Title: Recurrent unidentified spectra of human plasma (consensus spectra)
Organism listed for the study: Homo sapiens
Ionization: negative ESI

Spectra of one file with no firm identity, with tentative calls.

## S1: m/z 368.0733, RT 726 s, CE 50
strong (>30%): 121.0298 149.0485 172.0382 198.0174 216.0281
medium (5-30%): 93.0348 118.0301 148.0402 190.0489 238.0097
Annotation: Fragments with one fitting formula: 93.0348 C6H5O-. Possible markers: 93.0348 (phenolate).

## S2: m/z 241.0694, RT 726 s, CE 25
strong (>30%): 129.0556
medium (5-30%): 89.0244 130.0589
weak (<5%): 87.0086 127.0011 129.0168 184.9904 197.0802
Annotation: Fragments with one fitting formula: 129.0556 C6H9O3-, 89.0244 C3H5O3-. Possible markers: 89.0244 (lactate). Ranked ion formulas (unconfirmed): C9H12F3O4-, score 0.22.

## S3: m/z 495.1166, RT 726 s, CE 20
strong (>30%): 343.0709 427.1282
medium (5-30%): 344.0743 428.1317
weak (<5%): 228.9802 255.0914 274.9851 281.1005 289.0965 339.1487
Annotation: Ranked ion formulas (unconfirmed): C19H27O13S-, score 0.53.

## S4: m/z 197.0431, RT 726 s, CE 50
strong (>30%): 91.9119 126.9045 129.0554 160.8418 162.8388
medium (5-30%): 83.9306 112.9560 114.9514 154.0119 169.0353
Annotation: Reads as inorganic or metal-containing ion. Estimated probability 0.80.

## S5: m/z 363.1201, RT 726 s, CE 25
strong (>30%): 257.1294 [C15H17N2O2-]
medium (5-30%): 136.0767 [C8H10NO-] 138.0560 [C7H8NO2-] 258.1329
weak (<5%): 202.9287 242.1057 345.1090
Annotation: Best ion formula, uncertain: C17H19N2O7-. Estimated probability 0.57.

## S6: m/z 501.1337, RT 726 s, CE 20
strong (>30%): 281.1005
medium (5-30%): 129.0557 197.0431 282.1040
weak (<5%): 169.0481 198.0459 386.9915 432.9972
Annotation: Fragments with one fitting formula: 129.0557 C6H9O3-. Ranked ion formulas (unconfirmed): C24H25N2O8S-, score 0.44.

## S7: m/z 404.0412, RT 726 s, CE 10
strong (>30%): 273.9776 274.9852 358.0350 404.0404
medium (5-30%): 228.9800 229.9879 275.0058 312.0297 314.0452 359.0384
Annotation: Reads as iron adduct ion (FeC14H20O10-). Estimated probability 0.54.

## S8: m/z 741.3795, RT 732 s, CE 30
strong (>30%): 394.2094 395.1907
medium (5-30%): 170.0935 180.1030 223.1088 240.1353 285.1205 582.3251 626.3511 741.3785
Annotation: Fragments with one fitting formula: 170.0935 C7H12N3O2-. Ranked ion formulas (unconfirmed): C32H53N8O12-, score 0.21.

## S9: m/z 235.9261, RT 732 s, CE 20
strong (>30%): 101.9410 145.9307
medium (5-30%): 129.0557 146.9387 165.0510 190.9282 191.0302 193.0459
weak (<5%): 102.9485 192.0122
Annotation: Reads as inorganic or metal-containing ion. Estimated probability 0.80.

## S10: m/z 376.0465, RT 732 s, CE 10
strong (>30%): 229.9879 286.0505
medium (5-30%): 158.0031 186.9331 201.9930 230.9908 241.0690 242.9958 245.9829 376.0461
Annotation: Reads as iron adduct ion (FeC14H19NO6Na-). Estimated probability 0.54.

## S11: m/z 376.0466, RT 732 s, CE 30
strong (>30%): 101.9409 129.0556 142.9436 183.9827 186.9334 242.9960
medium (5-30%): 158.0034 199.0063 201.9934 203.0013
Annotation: Fragments with one fitting formula: 129.0556 C6H9O3-.

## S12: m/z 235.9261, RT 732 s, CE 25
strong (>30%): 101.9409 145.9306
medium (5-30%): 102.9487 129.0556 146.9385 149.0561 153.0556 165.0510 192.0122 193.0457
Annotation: Reads as inorganic or metal-containing ion. Estimated probability 0.80.

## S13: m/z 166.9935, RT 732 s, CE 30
strong (>30%): 68.9957 [CF3- loss of C2HF3O]
weak (<5%): 110.9341 123.0569 132.8676 138.9291
Annotation: Best ion formula, uncertain: C3HF6O-. Estimated probability 0.63.
Structure candidates for C3H2F6O [M-H]-, most likely first: Desflurane, FC(F)OC(F)C(F)(F)F (0.20) | Hexafluoro-2-propanol, OC(C(F)(F)F)C(F)(F)F (0.12) | other (0.68)

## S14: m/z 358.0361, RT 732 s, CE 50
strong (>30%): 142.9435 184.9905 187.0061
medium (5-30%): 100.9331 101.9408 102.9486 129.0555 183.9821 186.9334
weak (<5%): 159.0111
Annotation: Reads as inorganic or metal-containing ion. Estimated probability 0.65.

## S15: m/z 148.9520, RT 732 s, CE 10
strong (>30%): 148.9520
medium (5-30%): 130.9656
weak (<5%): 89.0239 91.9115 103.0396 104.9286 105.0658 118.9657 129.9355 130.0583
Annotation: Reads as inorganic or metal-containing ion. Estimated probability 0.80.
